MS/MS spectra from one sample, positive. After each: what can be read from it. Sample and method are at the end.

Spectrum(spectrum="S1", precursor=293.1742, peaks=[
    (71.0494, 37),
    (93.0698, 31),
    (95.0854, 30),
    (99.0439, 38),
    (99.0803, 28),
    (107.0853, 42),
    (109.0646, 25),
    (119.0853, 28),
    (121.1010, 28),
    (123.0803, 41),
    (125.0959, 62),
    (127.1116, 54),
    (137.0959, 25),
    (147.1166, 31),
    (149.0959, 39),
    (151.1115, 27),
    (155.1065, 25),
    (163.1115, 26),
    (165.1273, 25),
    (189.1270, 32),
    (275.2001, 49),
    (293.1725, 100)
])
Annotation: Losses from the precursor: C6H10O4 to 147.1166. Small ions: 165.1273 C11H17O+, 163.1115 C11H15O+, 155.1065 C9H15O2+, 151.1115 C10H15O+, 149.0959 C10H13O+, 147.1166 C11H15+, 137.0959 C9H13O+, 127.1116 C8H15O+, 123.0803 C8H11O+, 121.1010 C9H13+, 119.0853 C9H11+, 109.0646 C7H9O+, 107.0853 C8H11+, 99.0803 C6H11O+, 99.0439 C5H7O2+, 95.0854 C7H11+, 93.0698 C7H9+, 71.0494 C4H7O+. Elutes at 224 s.

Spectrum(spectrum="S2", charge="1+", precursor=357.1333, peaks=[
    (60.0560, 31),
    (109.0647, 8, "C7H9O+"),
    (129.0697, 8, "C10H9+"),
    (131.0490, 13, "C9H7O+"),
    (137.0596, 100, "C8H9O2+"),
    (149.0596, 7, "C9H9O2+"),
    (151.0752, 13, "C9H11O2+"),
    (157.0648, 7, "C11H9O+"),
    (161.0593, 6, "C10H9O2+"),
    (163.0751, 52, "C10H11O2+"),
    (165.0543, 9, "C9H9O3+"),
    (167.0701, 14, "C9H11O3+"),
    (175.0751, 20, "C11H11O2+"),
    (177.0907, 13, "C11H13O2+"),
    (187.0752, 7, "C12H11O2+"),
    (189.0909, 15, "C12H13O2+"),
    (193.0855, 7, "C11H13O3+"),
    (233.0791, 10),
    (279.1016, 6, "C18H15O3+ loss of C2H6O3"),
    (311.1268, 8, "C19H19O4+ loss of CH2O2"),
    (325.1436, 6),
    (357.1318, 8, "C20H21O6+ precursor")
])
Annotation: Likely formula C20H20O6 ([M+H]+, ion C20H21O6+). Elutes at 202 s.
Structure candidates, most likely first: Conidendrin, COc1cc(C2c3cc(O)c(OC)cc3CC3C(=O)OCC32)ccc1O as [M+H]+, p=49% | Acutissimalignan b, COc1cc(C=C2C(=O)OCC2Cc2ccc(O)c(OC)c2)ccc1O as [M+H]+, p=11% | Nortrachelogenin, COc1cc(CC2COC(=O)C2(O)Cc2ccc(O)c(OC)c2)ccc1O as [M+H-H2O]+, p=11% | COc1cc(CC2(O)CC(c3ccc(O)c(OC)c3)COC2=O)ccc1O as [M+H-H2O]+, p=4% | none of these, p=25%

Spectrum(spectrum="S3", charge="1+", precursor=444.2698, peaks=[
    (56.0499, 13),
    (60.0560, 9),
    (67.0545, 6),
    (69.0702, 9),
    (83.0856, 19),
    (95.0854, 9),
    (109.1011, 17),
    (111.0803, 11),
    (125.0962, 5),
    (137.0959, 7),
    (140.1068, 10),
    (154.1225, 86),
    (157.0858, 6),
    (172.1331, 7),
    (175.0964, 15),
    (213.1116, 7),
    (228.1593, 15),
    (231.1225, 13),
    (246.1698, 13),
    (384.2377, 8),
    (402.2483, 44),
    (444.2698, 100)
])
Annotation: Formula candidates: C21H38N3O7+, score 0.63. The first would be C21H37N3O7 as [M+H]+. Assuming C21H38N3O7+: fragments: 402.2483 C20H36NO7+, 384.2377 C20H34NO6+, 246.1698 C12H24NO4+, 231.1225 C11H19O5+, 228.1593 C12H22NO3+, 213.1116 C11H17O4+, 175.0964 C8H15O4+, 172.1331 C9H18NO2+, 157.0858 C8H13O3+, 154.1225 C9H16NO+, 140.1068 C8H14NO+, 137.0959 C9H13O+, 111.0803 C7H11O+, 109.1011 C8H13+, 95.0854 C7H11+, 83.0856 C6H11+, 69.0702 C5H9+, 67.0545 C5H7+, 56.0499 C3H6N+. Elutes at 187 s.

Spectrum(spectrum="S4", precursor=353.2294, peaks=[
    (60.0560, 17),
    (61.0530, 1),
    (61.0594, 1),
    (83.0492, 4, "C5H7O+"),
    (84.0525, 2),
    (99.0439, 1),
    (100.0758, 1),
    (101.0788, 1),
    (105.0334, 3, "C7H5O+"),
    (106.0367, 1),
    (119.0856, 1),
    (142.0974, 5),
    (143.1011, 3),
    (149.0596, 18, "C9H9O2+"),
    (150.0630, 18),
    (211.0963, 2),
    (212.0996, 3),
    (237.1096, 3, "C11H18NaO4+"),
    (295.1513, 1, "C14H24NaO5+ loss of C4H10"),
    (335.1823, 2),
    (335.2187, 12, "C18H32NaO4+ loss of H2O"),
    (353.2297, 100, "C18H34NaO5+ precursor")
])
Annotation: Best ion formula, uncertain: C18H34NaO5+. This scan alone may not settle the call. Elutes at 203 s.

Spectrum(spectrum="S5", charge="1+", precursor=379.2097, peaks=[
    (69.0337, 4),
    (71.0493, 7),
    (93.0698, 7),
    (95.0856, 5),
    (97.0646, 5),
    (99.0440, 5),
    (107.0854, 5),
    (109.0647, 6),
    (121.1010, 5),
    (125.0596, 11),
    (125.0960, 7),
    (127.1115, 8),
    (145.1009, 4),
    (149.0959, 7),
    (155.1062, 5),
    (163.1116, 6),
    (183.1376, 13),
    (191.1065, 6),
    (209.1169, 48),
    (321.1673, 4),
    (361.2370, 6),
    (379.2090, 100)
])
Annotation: Small ions: 163.1116 C11H15O+, 155.1062 C9H15O2+, 149.0959 C10H13O+, 145.1009 C11H13+, 127.1115 C8H15O+, 125.0596 C7H9O2+, 121.1010 C9H13+, 109.0647 C7H9O+, 107.0854 C8H11+, 99.0440 C5H7O2+, 97.0646 C6H9O+, 95.0856 C7H11+, 93.0698 C7H9+, 71.0493 C4H7O+, 69.0337 C4H5O+. Formula candidates: C19H32NaO6+, score 0.08. Elutes at 218 s.

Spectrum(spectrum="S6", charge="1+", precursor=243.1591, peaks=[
    (71.0493, 93, "C4H7O+"),
    (73.0650, 43, "C4H9O+"),
    (81.0700, 70, "C6H9+"),
    (86.0350, 46),
    (93.0700, 62, "C7H9+"),
    (95.0854, 59, "C7H11+"),
    (97.0647, 81, "C6H9O+"),
    (99.0804, 81, "C6H11O+"),
    (105.0698, 77, "C8H9+"),
    (107.0852, 57, "C8H11+"),
    (119.0854, 49, "C9H11+"),
    (123.0804, 61, "C8H11O+"),
    (131.0855, 49, "C10H11+"),
    (143.0857, 43, "C11H11+"),
    (145.1011, 45, "C11H13+ loss of C2H10O4"),
    (155.0856, 42, "C12H11+ loss of CH12O4"),
    (157.1011, 100, "C12H13+ loss of CH10O4"),
    (183.1169, 67),
    (183.1378, 64, "C11H19O2+ loss of C2H4O2"),
    (187.1118, 43),
    (197.1325, 65),
    (201.1270, 61)
])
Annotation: Best ion formula, uncertain: C13H23O4+. Elutes at 201 s.

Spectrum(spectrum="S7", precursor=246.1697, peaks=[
    (60.0447, 16, "C2H6NO+"),
    (60.0561, 100),
    (70.0654, 8, "C4H8N+"),
    (71.0494, 29, "C4H7O+"),
    (71.0858, 6, "C5H11+"),
    (72.0558, 6),
    (84.0556, 7),
    (95.0602, 8),
    (95.0856, 22, "C7H11+"),
    (100.1119, 7, "C6H14N+"),
    (109.1010, 7, "C8H13+"),
    (125.0597, 8, "C7H9O2+"),
    (126.1275, 7, "C8H16N+"),
    (154.1227, 26, "C9H16NO+ loss of C3H8O3"),
    (168.1492, 9),
    (169.1222, 18, "C10H17O2+ loss of C2H7NO2"),
    (172.1331, 97, "C9H18NO2+ loss of C3H6O2"),
    (193.1217, 11, "C12H17O2+ loss of 2 H2O + NH3"),
    (196.1443, 37),
    (211.1328, 23, "C12H19O3+ loss of H2O + NH3"),
    (214.1548, 31),
    (228.1709, 16)
])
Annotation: The ion is C12H24NO4+. This scan alone may not settle the call. Elutes at 176 s.

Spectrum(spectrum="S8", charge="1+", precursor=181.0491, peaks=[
    (65.0389, 11, "C5H5+"),
    (67.0545, 6, "C5H7+"),
    (82.0413, 4),
    (85.0284, 9, "C4H5O2+ loss of C5H4O2"),
    (93.0698, 10, "C7H9+ loss of C2O4"),
    (95.0490, 11, "C6H7O+ loss of C3H2O3"),
    (97.0647, 12, "C6H9O+ loss of C3O3"),
    (99.0439, 4, "C5H7O2+ loss of C4H2O2"),
    (107.0853, 8),
    (110.0361, 6, "C6H6O2+•"),
    (111.0438, 5, "C6H7O2+ loss of C3H2O2"),
    (121.0646, 6),
    (121.1010, 18),
    (123.0802, 4),
    (125.0596, 6, "C7H9O2+ loss of C2O2"),
    (135.0802, 10),
    (135.1166, 4),
    (142.0258, 4, "C6H6O4+•"),
    (163.0752, 5),
    (163.1114, 8),
    (171.0649, 22),
    (181.0492, 100, "C9H9O4+ precursor")
])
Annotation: The ion is C9H9O4+. May be an in-source fragment. Elutes at 223 s.

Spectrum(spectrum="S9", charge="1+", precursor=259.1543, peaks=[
    (57.0340, 27, "C3H5O+"),
    (60.0561, 32),
    (69.0701, 21, "C5H9+"),
    (71.0494, 75, "C4H7O+"),
    (79.0544, 43, "C6H7+"),
    (81.0700, 50, "C6H9+"),
    (93.0699, 79, "C7H9+"),
    (95.0855, 32, "C7H11+"),
    (107.0855, 43, "C8H11+"),
    (109.0649, 21, "C7H9O+"),
    (121.1012, 73, "C9H13+"),
    (125.0960, 32),
    (131.0855, 23, "C10H11+"),
    (139.1116, 100, "C9H15O+"),
    (149.0958, 47, "C10H13O+"),
    (157.1012, 20, "C12H13+"),
    (173.0959, 26, "C12H13O+ loss of CH10O4"),
    (185.1172, 18, "C10H17O3+ loss of C3H6O2"),
    (201.1267, 26),
    (213.1057, 63),
    (241.1579, 19),
    (259.1539, 47, "C13H23O5+ precursor")
])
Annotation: Best ion formula, uncertain: C13H23O5+. Elutes at 179 s.

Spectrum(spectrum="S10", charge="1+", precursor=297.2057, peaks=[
    (71.0493, 41, "C4H7O+"),
    (81.0699, 24, "C6H9+"),
    (93.0697, 32, "C7H9+"),
    (95.0854, 23, "C7H11+"),
    (107.0853, 25, "C8H11+"),
    (119.0854, 24, "C9H11+"),
    (125.0596, 37, "C7H9O2+"),
    (133.1010, 92, "C10H13+"),
    (145.1009, 23, "C11H13+"),
    (147.1166, 43, "C11H15+"),
    (157.1010, 34, "C12H13+"),
    (159.1166, 32, "C12H15+"),
    (173.1322, 30),
    (175.1115, 100),
    (181.1220, 23, "C11H17O2+"),
    (193.1220, 92, "C12H17O2+"),
    (201.1270, 39, "C14H17O+ loss of C3H12O3"),
    (201.1633, 37, "C15H21+ loss of C2H8O4"),
    (237.0909, 30),
    (243.1740, 34, "C17H23O+ loss of 3 H2O"),
    (261.1846, 83, "C17H25O2+ loss of 2 H2O"),
    (279.1949, 29, "C17H27O3+ loss of H2O")
])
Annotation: Likely formula C17H28O4 ([M+H]+, ion C17H29O4+). Elutes at 207 s.
Structure candidates for C17H28O4 [M+H]+, most likely first: Albocycline K3, CC1=CC=CC(C)(O)CCC(=O)OC(C)C(C)CCC1O, p=11% | 2,3-dihydrocineromycin B, CC1=CCCC(C)C(C)OC(=O)CCC(C)(O)C=CC1O, p=7% | none of these, p=82%

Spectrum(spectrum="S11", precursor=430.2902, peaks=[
    (55.0547, 9, "C4H7+"),
    (56.0500, 12, "C3H6N+"),
    (59.0495, 9, "C3H7O+"),
    (60.0560, 26),
    (67.0545, 9, "C5H7+"),
    (81.0699, 8, "C6H9+"),
    (89.0595, 8),
    (97.1010, 12, "C7H13+"),
    (109.1011, 23, "C8H13+"),
    (123.1165, 14, "C9H15+"),
    (125.0960, 10),
    (154.1225, 84, "C9H16NO+"),
    (159.0651, 14, "C7H11O4+"),
    (172.1333, 8, "C9H18NO2+"),
    (216.1228, 51, "C10H18NO4+"),
    (217.1431, 17, "C11H21O4+"),
    (228.1593, 19, "C12H22NO3+"),
    (229.1430, 13, "C12H21O4+"),
    (246.1697, 21, "C12H24NO4+"),
    (370.2580, 12, "C20H36NO5+ loss of CH4N2O"),
    (388.2691, 43, "C20H38NO6+ loss of CH2N2"),
    (430.2916, 100, "C21H40N3O6+ precursor")
])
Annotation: Best ion formula, uncertain: C21H40N3O6+. Another ion of the same compound would help confirm this. Elutes at 190 s.

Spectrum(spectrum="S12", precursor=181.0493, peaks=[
    (65.0389, 11, "C5H5+"),
    (67.0545, 5, "C5H7+"),
    (69.0338, 3, "C4H5O+"),
    (79.0543, 3, "C6H7+"),
    (82.0414, 4),
    (83.0492, 3, "C5H7O+ loss of C4H2O3"),
    (85.0284, 8, "C4H5O2+ loss of C5H4O2"),
    (93.0698, 7, "C7H9+ loss of C2O4"),
    (95.0490, 6, "C6H7O+ loss of C3H2O3"),
    (97.0647, 7, "C6H9O+ loss of C3O3"),
    (107.0855, 4),
    (110.0361, 6, "C6H6O2+•"),
    (111.0439, 4, "C6H7O2+ loss of C3H2O2"),
    (121.0647, 5),
    (121.1010, 19),
    (125.0599, 5, "C7H9O2+ loss of C2O2"),
    (135.0803, 3),
    (135.1166, 4),
    (142.0259, 4, "C6H6O4+•"),
    (163.1115, 8),
    (171.0650, 21),
    (181.0493, 100, "C9H9O4+ precursor")
])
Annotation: [M+H-H2O]+ of C9H10O5; best candidate, uncertain: Syringic acid, COc1cc(C(=O)O)cc(OC)c1O. Elutes at 200 s.
Structure candidates for C9H10O5 [M+H-H2O]+, most likely first: Syringic acid, COc1cc(C(=O)O)cc(OC)c1O, p=56% | 3-Hydroxy-4,5-dimethoxybenzoic acid, COc1cc(C(=O)O)cc(O)c1OC, p=5% | none of these, p=39%

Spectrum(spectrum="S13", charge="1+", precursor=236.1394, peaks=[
    (136.0505, 11, "C6H6N3O+"),
    (148.0505, 38, "C7H6N3O+ loss of C5H12O"),
    (148.1117, 5, "C10H14N+ loss of C2H4N2O2"),
    (149.0583, 5),
    (159.0802, 3),
    (162.0665, 3),
    (218.1289, 82, "C12H16N3O+ loss of H2O"),
    (236.1395, 100, "C12H18N3O2+ precursor")
])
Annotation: [M+H]+ of C12H17N3O2; best candidate, uncertain: 3,N4-Hydroxy-epoxyoctenal-cytosine, CCCCCC(O)c1cnc2cc[nH]c(=O)n12. Elutes at 178 s.
Structure candidates for C12H17N3O2 [M+H]+, most likely first: 3,N4-Hydroxy-epoxyoctenal-cytosine, CCCCCC(O)c1cnc2cc[nH]c(=O)n12, p=60% | CCC(CO)CCc1c[nH]c2c(=O)[nH]cnc12, p=9% | CCC(O)CCCc1c[nH]c2c(=O)[nH]cnc12, p=6% | none of these, p=25%

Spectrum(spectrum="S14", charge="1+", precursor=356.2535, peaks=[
    (59.0496, 23, "C3H7O+"),
    (60.0560, 100),
    (81.0700, 7, "C6H9+"),
    (86.0714, 6, "C3H8N3+"),
    (93.0699, 4, "C7H9+"),
    (109.0648, 11, "C7H9O+"),
    (111.0804, 9, "C7H11O+"),
    (117.0909, 5, "C6H13O2+"),
    (127.1115, 6, "C8H15O+"),
    (133.1012, 5, "C10H13+"),
    (137.0595, 5, "C8H9O2+"),
    (147.1166, 6, "C11H15+"),
    (155.1064, 14, "C9H15O2+"),
    (163.0752, 7, "C10H11O2+"),
    (175.1123, 5, "C12H15O+"),
    (177.0905, 4, "C11H13O2+"),
    (181.0491, 6, "C9H9O4+"),
    (221.1534, 9, "C14H21O2+"),
    (279.1953, 7, "C17H27O3+ loss of CH7N3O"),
    (306.2174, 43, "C17H28N3O2+ loss of CH6O2"),
    (324.2285, 13, "C17H30N3O3+ loss of CH4O"),
    (356.2544, 55, "C18H34N3O4+ precursor")
])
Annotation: Best ion formula, uncertain: C18H34N3O4+. This scan alone may not settle the call. Elutes at 195 s.

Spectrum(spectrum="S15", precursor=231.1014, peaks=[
    (71.0494, 15, "C4H7O+"),
    (99.0440, 34, "C5H7O2+"),
    (115.0540, 10, "C9H7+"),
    (131.0854, 13, "C10H11+"),
    (143.0854, 20, "C11H11+ loss of C3H4O3"),
    (145.1011, 17, "C11H13+ loss of C3H2O3"),
    (149.0959, 9, "C10H13O+ loss of C4H2O2"),
    (170.0725, 24, "C12H10O+•"),
    (171.0802, 26, "C12H11O+ loss of C2H4O2"),
    (171.1166, 36),
    (173.0960, 92, "C12H13O+ loss of C2H2O2"),
    (175.0749, 9, "C11H11O2+ loss of C3H4O"),
    (181.1530, 10),
    (185.1324, 14),
    (189.1272, 28),
    (198.0673, 13, "C13H10O2+•"),
    (199.0751, 14, "C13H11O2+ loss of CH4O"),
    (199.1634, 22),
    (203.0702, 16, "C12H11O3+ loss of C2H4"),
    (213.1272, 38),
    (216.0780, 23, "C13H12O3+•"),
    (231.1015, 100, "C14H15O3+ precursor")
])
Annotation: Likely formula C14H14O3 ([M+H]+, ion C14H15O3+). Elutes at 181 s.
Structure candidates for C14H14O3 [M+H]+, most likely first: Aucuparin, COc1cc(-c2ccccc2)cc(OC)c1O, p=40% | none of these, p=60%

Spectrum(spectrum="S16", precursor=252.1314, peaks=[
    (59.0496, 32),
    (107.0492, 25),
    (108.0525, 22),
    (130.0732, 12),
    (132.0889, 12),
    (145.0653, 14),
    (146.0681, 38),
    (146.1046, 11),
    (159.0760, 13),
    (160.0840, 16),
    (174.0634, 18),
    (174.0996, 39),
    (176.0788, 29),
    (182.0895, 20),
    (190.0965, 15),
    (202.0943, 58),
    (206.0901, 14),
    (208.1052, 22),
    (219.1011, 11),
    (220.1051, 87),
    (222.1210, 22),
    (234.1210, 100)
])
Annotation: Losses from the precursor: H2O to 234.1210, CH2O to 222.1210, CH4O to 220.1051, C2H6O to 206.0901. Small ions: 159.0760 C6H11N2O3+. Formula candidates: C10H19N3NaO3+, score 0.23. Elutes at 180 s.

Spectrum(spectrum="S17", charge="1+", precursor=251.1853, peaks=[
    (57.0339, 7, "C3H5O+"),
    (59.0496, 100, "C3H7O+"),
    (117.0909, 14, "C6H13O2+"),
    (123.0802, 3),
    (233.1171, 3)
])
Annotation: [M+H]+ of C12H26O5; best candidate, uncertain: Tetrapropylene glycol, CC(O)COC(C)COC(C)COC(C)CO. Class: Organooxygen compounds. Elutes at 175 s.
Structure candidates for C12H26O5 [M+H]+, most likely first: Tetrapropylene glycol, CC(O)COC(C)COC(C)COC(C)CO, p=51% | CC(O)COCC(C)OC(C)COCC(C)O, p=7% | 1-[2-[2-(2-hydroxypropoxy)propoxy]propoxy]propan-2-ol, CC(O)COCC(C)OCC(C)OCC(C)O, p=6% | 3-[3-[3-(3-hydroxypropoxy)propoxy]propoxy]propan-1-ol, OCCCOCCCOCCCOCCCO, p=4% | none of these, p=32%

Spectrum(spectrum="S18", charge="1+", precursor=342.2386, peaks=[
    (60.0560, 37),
    (71.0492, 1, "C4H7O+"),
    (81.0336, 3, "C5H5O+"),
    (86.0713, 2, "C3H8N3+"),
    (93.0697, 1),
    (94.0650, 6, "C6H8N+"),
    (95.0490, 2, "C6H7O+"),
    (109.0285, 2, "C6H5O2+"),
    (127.1114, 2, "C8H15O+"),
    (136.0868, 5, "C7H10N3+"),
    (140.0469, 2),
    (155.0699, 1),
    (181.0493, 29, "C9H9O4+"),
    (221.1533, 2, "C14H21O2+"),
    (247.1692, 2, "C16H23O2+ loss of CH9N3O2"),
    (264.1950, 2, "C16H26NO2+ loss of CH6N2O2"),
    (265.1795, 2, "C16H25O3+ loss of CH7N3O"),
    (288.2063, 4, "C17H26N3O+ loss of 3 H2O"),
    (306.2169, 7, "C17H28N3O2+ loss of 2 H2O"),
    (324.2277, 16, "C17H30N3O3+ loss of H2O"),
    (325.0919, 3),
    (342.2382, 100, "C17H32N3O4+ precursor")
])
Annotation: Likely formula C17H31N3O4 ([M+H]+, ion C17H32N3O4+). This scan alone may not settle the call. Elutes at 186 s.
Structure candidates for C17H31N3O4 [M+H]+, most likely first: COC(=O)C(CC(C)C)NC(=O)C(NC(=O)C1CCCN1)C(C)C (in silico), p=10% | CCC(C)C(NC(=O)C(NC(=O)C1CCCN1)C(C)C)C(=O)OC (in silico), p=9% | none of these, p=81%

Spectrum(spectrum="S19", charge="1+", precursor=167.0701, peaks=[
    (67.0545, 4, "C5H7+"),
    (69.0701, 3, "C5H9+ loss of C4H2O3"),
    (78.0465, 3, "C6H6+•"),
    (79.0543, 5, "C6H7+ loss of C3H4O3"),
    (81.0699, 5, "C6H9+ loss of C3H2O3"),
    (93.0698, 5, "C7H9+ loss of C2H2O3"),
    (95.0854, 4, "C7H11+ loss of C2O3"),
    (97.0647, 3, "C6H9O+ loss of C3H2O2"),
    (107.0490, 4, "C7H7O+ loss of C2H4O2"),
    (107.0854, 16),
    (109.0646, 6, "C7H9O+ loss of C2H2O2"),
    (109.1010, 18),
    (111.0803, 3, "C7H11O+ loss of C2O2"),
    (121.1010, 8),
    (123.0438, 9, "C7H7O2+ loss of C2H4O"),
    (123.1166, 6),
    (124.0517, 5, "C7H8O2+•"),
    (125.0959, 3),
    (149.0959, 6),
    (149.1323, 4),
    (152.0466, 4, "C8H8O3+•"),
    (167.0700, 100, "C9H11O3+ precursor")
])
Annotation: Likely formula C9H10O3 ([M+H]+, ion C9H11O3+). Elutes at 196 s.
Structure candidates, most likely first: 3,4-Dimethoxybenzaldehyde, COc1ccc(C=O)cc1OC as [M+H]+, p=9% | COc1cc(CO)cc(OC)c1O as [M+H-H2O]+, p=5% | none of these, p=86%

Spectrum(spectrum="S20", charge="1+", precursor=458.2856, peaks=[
    (56.0499, 14, "C3H6N+"),
    (60.0560, 6),
    (67.0545, 8, "C5H7+"),
    (69.0701, 8, "C5H9+"),
    (83.0856, 5, "C6H11+"),
    (97.1011, 18, "C7H13+"),
    (107.0854, 6, "C8H11+"),
    (109.1011, 21, "C8H13+"),
    (119.0854, 5, "C9H11+"),
    (125.0959, 30),
    (137.0959, 8, "C9H13O+"),
    (154.1224, 100, "C9H16NO+"),
    (171.1013, 5, "C9H15O3+"),
    (172.1330, 12, "C9H18NO2+"),
    (189.1118, 24, "C9H17O4+"),
    (214.1548, 6, "C10H20N3O2+"),
    (228.1592, 22, "C12H22NO3+"),
    (245.1381, 24, "C12H21O5+"),
    (246.1697, 16, "C12H24NO4+"),
    (398.2533, 6, "C21H36NO6+ loss of CH4N2O"),
    (416.2636, 40, "C21H38NO7+ loss of CH2N2"),
    (458.2852, 87, "C22H40N3O7+ precursor")
])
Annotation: Likely formula C22H39N3O7 ([M+H]+, ion C22H40N3O7+). Elutes at 199 s.

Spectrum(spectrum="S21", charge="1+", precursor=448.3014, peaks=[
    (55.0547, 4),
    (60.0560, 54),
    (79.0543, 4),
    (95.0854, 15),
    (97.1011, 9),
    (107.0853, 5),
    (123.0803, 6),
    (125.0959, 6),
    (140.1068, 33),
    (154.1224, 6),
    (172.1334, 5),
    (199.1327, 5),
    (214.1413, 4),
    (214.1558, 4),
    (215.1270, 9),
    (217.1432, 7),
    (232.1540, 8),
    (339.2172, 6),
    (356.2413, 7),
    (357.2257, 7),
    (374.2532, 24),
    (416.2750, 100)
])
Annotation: Losses from the precursor: CH4O to 416.2750. Small ions: 154.1224 C9H16NO+, 140.1068 C8H14NO+, 123.0803 C8H11O+, 107.0853 C8H11+, 97.1011 C7H13+, 95.0854 C7H11+. Formula candidates: C21H42N3O7+, score 0.20. Elutes at 221 s.

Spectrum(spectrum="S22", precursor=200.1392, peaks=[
    (60.0560, 100),
    (85.1012, 10, "C6H13+"),
    (113.0960, 8, "C7H13O+ loss of C2H5N3O"),
    (130.1226, 7, "C7H16NO+ loss of C2H2N2O"),
    (172.1443, 9, "C8H18N3O+ loss of CO"),
    (200.1391, 18, "C9H18N3O2+ precursor")
])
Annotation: Likely formula C9H17N3O2 ([M+H]+, ion C9H18N3O2+). Elutes at 175 s.

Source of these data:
Source given for the study: environmental samples
MS platform: Q Exactive
Sample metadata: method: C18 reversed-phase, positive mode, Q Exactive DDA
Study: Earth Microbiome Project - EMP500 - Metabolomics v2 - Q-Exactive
